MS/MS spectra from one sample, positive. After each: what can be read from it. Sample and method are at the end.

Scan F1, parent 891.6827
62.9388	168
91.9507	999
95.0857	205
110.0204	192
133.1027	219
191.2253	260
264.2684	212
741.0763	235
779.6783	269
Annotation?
Ion formula probably C55H96KO6+. Another ion of the same compound would help confirm this. Some main peaks are unassigned, so the spectrum may be mixed. Eluted at 1201 s. Energy setting: 27.5.

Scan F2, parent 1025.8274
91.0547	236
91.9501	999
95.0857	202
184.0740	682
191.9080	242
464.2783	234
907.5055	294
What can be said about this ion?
Low-mass fragments fit 95.0857 C7H11+, 91.0547 C7H7+. Possible markers: 91.0547 (benzyl or tropylium). Eluted at 1199 s. Energy setting: 27.5.

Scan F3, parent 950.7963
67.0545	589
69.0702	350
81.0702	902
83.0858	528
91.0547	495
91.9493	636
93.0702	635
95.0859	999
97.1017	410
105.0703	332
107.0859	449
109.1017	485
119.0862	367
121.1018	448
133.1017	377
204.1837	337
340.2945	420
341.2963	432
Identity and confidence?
Low-mass fragments fit 133.1017 C10H13+, 121.1018 C9H13+, 119.0862 C9H11+, 109.1017 C8H13+, 107.0859 C8H11+, 105.0703 C8H9+, 97.1017 C7H13+, 95.0859 C7H11+, 93.0702 C7H9+, 91.0547 C7H7+, 83.0858 C6H11+, 81.0702 C6H9+, 69.0702 C5H9+, 67.0545 C5H7+. Possible markers: 91.0547 (benzyl or tropylium). Eluted at 1200 s. Energy setting: 27.5.

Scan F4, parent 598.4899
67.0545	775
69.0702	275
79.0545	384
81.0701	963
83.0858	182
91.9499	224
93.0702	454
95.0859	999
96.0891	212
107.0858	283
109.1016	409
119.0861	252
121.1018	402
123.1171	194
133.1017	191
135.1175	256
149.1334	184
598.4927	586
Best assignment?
Low-mass fragments fit 149.1334 C11H17+, 135.1175 C10H15+, 133.1017 C10H13+, 123.1171 C9H15+, 121.1018 C9H13+, 119.0861 C9H11+, 109.1016 C8H13+, 107.0858 C8H11+, 95.0859 C7H11+, 93.0702 C7H9+, 83.0858 C6H11+, 81.0701 C6H9+, 79.0545 C6H7+, 69.0702 C5H9+, 67.0545 C5H7+. Eluted at 1196 s. Energy setting: 27.5.

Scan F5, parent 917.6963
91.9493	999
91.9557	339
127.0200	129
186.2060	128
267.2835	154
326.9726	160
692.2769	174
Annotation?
Ion formula probably C57H98KO6+. Another ion of the same compound would help confirm this. Some main peaks are unassigned, so the spectrum may be mixed. Eluted at 1195 s. Energy setting: 27.5.

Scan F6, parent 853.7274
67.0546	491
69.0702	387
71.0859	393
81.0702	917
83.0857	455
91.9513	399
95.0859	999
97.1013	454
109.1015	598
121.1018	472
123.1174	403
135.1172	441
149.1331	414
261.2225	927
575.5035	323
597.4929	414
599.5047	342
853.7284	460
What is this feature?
Ion formula probably C55H97O6+. Eluted at 1195 s. Energy setting: 27.5.
Assigned peaks: m/z 853.7284 C55H97O6+ (precursor); m/z 599.5047 C39H67O4+; m/z 597.4929 C39H65O4+; m/z 575.5035 C37H67O4+; m/z 261.2225 C18H29O+; m/z 149.1331 C11H17+; m/z 135.1172 C10H15+; m/z 123.1174 C9H15+; m/z 121.1018 C9H13+; m/z 109.1015 C8H13+; m/z 97.1013 C7H13+; m/z 95.0859 C7H11+; m/z 83.0857 C6H11+; m/z 81.0702 C6H9+; m/z 71.0859 C5H11+; m/z 69.0702 C5H9+; m/z 67.0546 C5H7+

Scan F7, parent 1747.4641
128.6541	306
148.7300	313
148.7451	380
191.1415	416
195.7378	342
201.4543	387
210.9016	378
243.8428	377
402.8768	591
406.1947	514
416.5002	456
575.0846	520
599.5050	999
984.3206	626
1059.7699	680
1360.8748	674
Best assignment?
Ion formula probably C112H196NO12+. Another ion of the same compound would help confirm this. Some main peaks are unassigned, so the spectrum may be mixed. Eluted at 1193 s. Energy setting: 27.5.

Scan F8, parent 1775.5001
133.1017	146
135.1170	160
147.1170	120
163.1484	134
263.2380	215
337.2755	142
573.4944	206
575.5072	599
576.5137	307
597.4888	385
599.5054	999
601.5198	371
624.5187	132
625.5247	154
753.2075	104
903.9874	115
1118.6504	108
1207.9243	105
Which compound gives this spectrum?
The ion is C114H200NO12+. Another ion of the same compound would help confirm this. Some main peaks are unassigned, so the spectrum may be mixed. Eluted at 1201 s. Energy setting: 27.5.

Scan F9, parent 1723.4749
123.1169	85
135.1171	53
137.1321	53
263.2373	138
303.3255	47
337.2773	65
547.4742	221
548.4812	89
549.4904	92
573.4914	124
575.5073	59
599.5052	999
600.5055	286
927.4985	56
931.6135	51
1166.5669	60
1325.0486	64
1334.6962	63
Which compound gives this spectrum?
The ion is C110H196NO12+. Another ion of the same compound would help confirm this. Some main peaks are unassigned, so the spectrum may be mixed. Eluted at 1193 s. Energy setting: 27.5.

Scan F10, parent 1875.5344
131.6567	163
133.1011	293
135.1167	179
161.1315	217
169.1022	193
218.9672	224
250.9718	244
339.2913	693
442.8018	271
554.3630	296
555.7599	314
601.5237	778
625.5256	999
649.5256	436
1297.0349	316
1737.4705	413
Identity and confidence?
Ion formula probably C122H204NO12+. Another ion of the same compound would help confirm this. Some main peaks are unassigned, so the spectrum may be mixed. Eluted at 1201 s. Energy setting: 27.5.

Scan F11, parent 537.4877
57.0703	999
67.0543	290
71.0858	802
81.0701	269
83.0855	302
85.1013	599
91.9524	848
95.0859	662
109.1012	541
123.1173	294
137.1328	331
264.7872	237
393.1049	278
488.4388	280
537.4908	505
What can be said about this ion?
Ion formula probably C34H65O4+. Eluted at 1198 s. Energy setting: 27.5.
Assigned peaks: m/z 537.4908 C34H65O4+ (precursor); m/z 137.1328 C10H17+; m/z 123.1173 C9H15+; m/z 109.1012 C8H13+; m/z 95.0859 C7H11+; m/z 85.1013 C6H13+; m/z 83.0855 C6H11+; m/z 81.0701 C6H9+; m/z 71.0858 C5H11+; m/z 67.0543 C5H7+; m/z 57.0703 C4H9+

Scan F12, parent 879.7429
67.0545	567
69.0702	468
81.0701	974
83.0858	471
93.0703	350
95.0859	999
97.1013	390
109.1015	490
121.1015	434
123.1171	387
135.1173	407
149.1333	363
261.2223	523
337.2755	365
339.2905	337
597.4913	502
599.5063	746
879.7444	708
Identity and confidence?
Ion formula probably C57H99O6+. (p = 0.65). Eluted at 1200 s. Energy setting: 27.5.
Assigned peaks: m/z 879.7444 C57H99O6+ (precursor); m/z 599.5063 C39H67O4+; m/z 597.4913 C39H65O4+; m/z 339.2905 C21H39O3+; m/z 337.2755 C21H37O3+; m/z 261.2223 C18H29O+; m/z 149.1333 C11H17+; m/z 135.1173 C10H15+; m/z 123.1171 C9H15+; m/z 121.1015 C9H13+; m/z 109.1015 C8H13+; m/z 97.1013 C7H13+; m/z 95.0859 C7H11+; m/z 93.0703 C7H9+; m/z 83.0858 C6H11+; m/z 81.0701 C6H9+; m/z 69.0702 C5H9+; m/z 67.0545 C5H7+

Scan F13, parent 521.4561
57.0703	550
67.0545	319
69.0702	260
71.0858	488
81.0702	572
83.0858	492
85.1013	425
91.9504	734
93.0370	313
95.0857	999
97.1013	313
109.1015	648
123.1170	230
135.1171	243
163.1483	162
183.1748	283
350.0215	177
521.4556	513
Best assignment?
C33H61O4+; most likely C33H62O5 as [M+H-H2O]+. No structure assigned. (p = 0.80). Eluted at 1193 s. Energy setting: 27.5.
Assigned peaks: m/z 521.4556 C33H61O4+ (precursor); m/z 183.1748 C12H23O+; m/z 163.1483 C12H19+; m/z 135.1171 C10H15+; m/z 123.1170 C9H15+; m/z 109.1015 C8H13+; m/z 97.1013 C7H13+; m/z 95.0857 C7H11+; m/z 85.1013 C6H13+; m/z 83.0858 C6H11+; m/z 81.0702 C6H9+; m/z 71.0858 C5H11+; m/z 69.0702 C5H9+; m/z 67.0545 C5H7+; m/z 57.0703 C4H9+

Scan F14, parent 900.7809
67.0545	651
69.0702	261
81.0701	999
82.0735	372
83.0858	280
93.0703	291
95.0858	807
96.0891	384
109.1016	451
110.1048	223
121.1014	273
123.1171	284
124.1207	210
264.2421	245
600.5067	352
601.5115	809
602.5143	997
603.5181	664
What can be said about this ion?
Low-mass fragments fit 123.1171 C9H15+, 121.1014 C9H13+, 109.1016 C8H13+, 95.0858 C7H11+, 93.0703 C7H9+, 83.0858 C6H11+, 81.0701 C6H9+, 69.0702 C5H9+, 67.0545 C5H7+. Eluted at 1195 s. Energy setting: 27.5.

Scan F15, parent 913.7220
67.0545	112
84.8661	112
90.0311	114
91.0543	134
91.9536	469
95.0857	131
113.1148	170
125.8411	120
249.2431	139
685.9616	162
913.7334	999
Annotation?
The ion is C58H98NaO6+. Another ion of the same compound would help confirm this. Eluted at 1199 s. Energy setting: 27.5.

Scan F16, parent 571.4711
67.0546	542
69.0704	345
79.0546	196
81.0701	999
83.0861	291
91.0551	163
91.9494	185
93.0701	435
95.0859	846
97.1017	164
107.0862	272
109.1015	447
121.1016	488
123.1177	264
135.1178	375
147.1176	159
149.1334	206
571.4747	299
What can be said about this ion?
C37H63O4+; most likely C37H64O5 as [M+H-H2O]+. No structure assigned. (p = 0.84). Eluted at 1193 s. Energy setting: 27.5.
Assigned peaks: m/z 571.4747 C37H63O4+ (precursor); m/z 149.1334 C11H17+; m/z 147.1176 C11H15+; m/z 135.1178 C10H15+; m/z 123.1177 C9H15+; m/z 121.1016 C9H13+; m/z 109.1015 C8H13+; m/z 107.0862 C8H11+; m/z 97.1017 C7H13+; m/z 95.0859 C7H11+; m/z 93.0701 C7H9+; m/z 91.0551 C7H7+; m/z 83.0861 C6H11+; m/z 81.0701 C6H9+; m/z 79.0546 C6H7+; m/z 69.0704 C5H9+; m/z 67.0546 C5H7+

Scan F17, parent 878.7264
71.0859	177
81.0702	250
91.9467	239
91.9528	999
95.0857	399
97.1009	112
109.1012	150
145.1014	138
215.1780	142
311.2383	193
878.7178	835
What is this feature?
Ion formula probably C54H97NNaO6+. Another ion of the same compound would help confirm this. (p = 0.62). Eluted at 1193 s. Energy setting: 27.5.
Assigned peaks: m/z 878.7178 C54H97NNaO6+ (precursor); m/z 311.2383 C22H31O+; m/z 145.1014 C11H13+; m/z 109.1012 C8H13+; m/z 97.1009 C7H13+; m/z 95.0857 C7H11+; m/z 81.0702 C6H9+; m/z 71.0859 C5H11+

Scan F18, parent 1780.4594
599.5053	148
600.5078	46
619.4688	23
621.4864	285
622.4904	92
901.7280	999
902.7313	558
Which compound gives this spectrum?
The ion is C114H196NaO12+. Another ion of the same compound would help confirm this. Some main peaks are unassigned, so the spectrum may be mixed. Eluted at 1195 s. Energy setting: 27.5.

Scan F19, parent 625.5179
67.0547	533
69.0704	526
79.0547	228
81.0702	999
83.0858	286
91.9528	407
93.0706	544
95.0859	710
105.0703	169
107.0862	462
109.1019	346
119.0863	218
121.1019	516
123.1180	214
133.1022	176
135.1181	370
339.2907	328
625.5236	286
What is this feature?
C41H69O4+; most likely C41H70O5 as [M+H-H2O]+. No structure assigned. (p = 0.87). Eluted at 1193 s. Energy setting: 27.5.
Assigned peaks: m/z 625.5236 C41H69O4+ (precursor); m/z 339.2907 C21H39O3+; m/z 135.1181 C10H15+; m/z 133.1022 C10H13+; m/z 123.1180 C9H15+; m/z 121.1019 C9H13+; m/z 119.0863 C9H11+; m/z 109.1019 C8H13+; m/z 107.0862 C8H11+; m/z 105.0703 C8H9+; m/z 95.0859 C7H11+; m/z 93.0706 C7H9+; m/z 83.0858 C6H11+; m/z 81.0702 C6H9+; m/z 79.0547 C6H7+; m/z 69.0704 C5H9+; m/z 67.0547 C5H7+

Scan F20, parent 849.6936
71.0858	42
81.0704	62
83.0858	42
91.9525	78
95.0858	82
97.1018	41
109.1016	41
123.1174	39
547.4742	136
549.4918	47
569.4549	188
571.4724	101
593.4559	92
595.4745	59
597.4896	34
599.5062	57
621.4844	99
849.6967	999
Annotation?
Ion formula probably C53H94NaO6+. Eluted at 1192 s. Energy setting: 27.5.
Assigned peaks: m/z 849.6967 C53H94NaO6+ (precursor); m/z 621.4844 C39H66NaO4+; m/z 593.4559 C37H62NaO4+; m/z 549.4918 C35H65O4+; m/z 123.1174 C9H15+; m/z 109.1016 C8H13+; m/z 97.1018 C7H13+; m/z 95.0858 C7H11+; m/z 83.0858 C6H11+; m/z 81.0704 C6H9+; m/z 71.0858 C5H11+

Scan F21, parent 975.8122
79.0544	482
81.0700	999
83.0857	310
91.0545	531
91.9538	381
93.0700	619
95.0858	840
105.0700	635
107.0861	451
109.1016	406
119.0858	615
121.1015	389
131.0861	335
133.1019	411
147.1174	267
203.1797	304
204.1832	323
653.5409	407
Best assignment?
Ion formula probably C62H107N2O6+. Another ion of the same compound would help confirm this. (p = 0.70). Eluted at 1198 s. Energy setting: 27.5.
Assigned peaks: m/z 653.5409 C42H71NO4+•; m/z 203.1797 C15H23+; m/z 147.1174 C11H15+; m/z 133.1019 C10H13+; m/z 131.0861 C10H11+; m/z 121.1015 C9H13+; m/z 119.0858 C9H11+; m/z 109.1016 C8H13+; m/z 107.0861 C8H11+; m/z 105.0700 C8H9+; m/z 95.0858 C7H11+; m/z 93.0700 C7H9+; m/z 91.0545 C7H7+; m/z 83.0857 C6H11+; m/z 81.0700 C6H9+; m/z 79.0544 C6H7+

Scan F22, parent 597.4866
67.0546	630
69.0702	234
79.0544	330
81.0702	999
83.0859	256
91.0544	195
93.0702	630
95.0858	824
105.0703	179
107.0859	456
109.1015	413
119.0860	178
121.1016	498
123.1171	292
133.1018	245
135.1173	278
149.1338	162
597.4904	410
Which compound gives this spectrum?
Ion formula probably C39H65O4+. Eluted at 1200 s. Energy setting: 27.5.
Assigned peaks: m/z 597.4904 C39H65O4+ (precursor); m/z 149.1338 C11H17+; m/z 135.1173 C10H15+; m/z 133.1018 C10H13+; m/z 123.1171 C9H15+; m/z 121.1016 C9H13+; m/z 119.0860 C9H11+; m/z 109.1015 C8H13+; m/z 107.0859 C8H11+; m/z 105.0703 C8H9+; m/z 95.0858 C7H11+; m/z 93.0702 C7H9+; m/z 91.0544 C7H7+; m/z 83.0859 C6H11+; m/z 81.0702 C6H9+; m/z 79.0544 C6H7+; m/z 69.0702 C5H9+; m/z 67.0546 C5H7+

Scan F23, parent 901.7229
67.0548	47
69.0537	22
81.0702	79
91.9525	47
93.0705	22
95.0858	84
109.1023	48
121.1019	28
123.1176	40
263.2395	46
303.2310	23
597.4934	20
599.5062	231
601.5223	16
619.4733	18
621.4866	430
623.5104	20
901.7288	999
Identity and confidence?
Ion formula probably C57H98NaO6+. Eluted at 1195 s. Energy setting: 27.5.
Assigned peaks: m/z 901.7288 C57H98NaO6+ (precursor); m/z 597.4934 C39H65O4+; m/z 263.2395 C18H31O+; m/z 123.1176 C9H15+; m/z 121.1019 C9H13+; m/z 109.1023 C8H13+; m/z 95.0858 C7H11+; m/z 93.0705 C7H9+; m/z 81.0702 C6H9+; m/z 67.0548 C5H7+

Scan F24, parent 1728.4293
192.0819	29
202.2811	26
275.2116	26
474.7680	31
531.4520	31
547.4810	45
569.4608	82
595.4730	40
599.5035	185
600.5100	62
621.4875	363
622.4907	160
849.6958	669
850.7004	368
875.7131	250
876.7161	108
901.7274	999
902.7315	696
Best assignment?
Ion formula probably C110H192NaO12+. Another ion of the same compound would help confirm this. Some main peaks are unassigned, so the spectrum may be mixed. Eluted at 1192 s. Energy setting: 27.5.

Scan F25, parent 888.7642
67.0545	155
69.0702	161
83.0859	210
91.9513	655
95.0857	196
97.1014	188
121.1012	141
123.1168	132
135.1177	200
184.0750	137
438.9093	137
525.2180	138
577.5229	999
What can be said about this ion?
C55H102NO7+; most likely C55H98O7 as [M+NH4]+. No structure assigned. A better scan would help confirm this. (p = 0.86). Eluted at 1199 s. Energy setting: 27.5.
Assigned peaks: m/z 577.5229 C37H69O4+; m/z 184.0750 C12H10NO+; m/z 135.1177 C10H15+; m/z 123.1168 C9H15+; m/z 121.1012 C9H13+; m/z 97.1014 C7H13+; m/z 95.0857 C7H11+; m/z 83.0859 C6H11+; m/z 69.0702 C5H9+; m/z 67.0545 C5H7+

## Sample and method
Mass spectrometer: Thermo Q Exactive Orbitrap
Run type: pooled QC
This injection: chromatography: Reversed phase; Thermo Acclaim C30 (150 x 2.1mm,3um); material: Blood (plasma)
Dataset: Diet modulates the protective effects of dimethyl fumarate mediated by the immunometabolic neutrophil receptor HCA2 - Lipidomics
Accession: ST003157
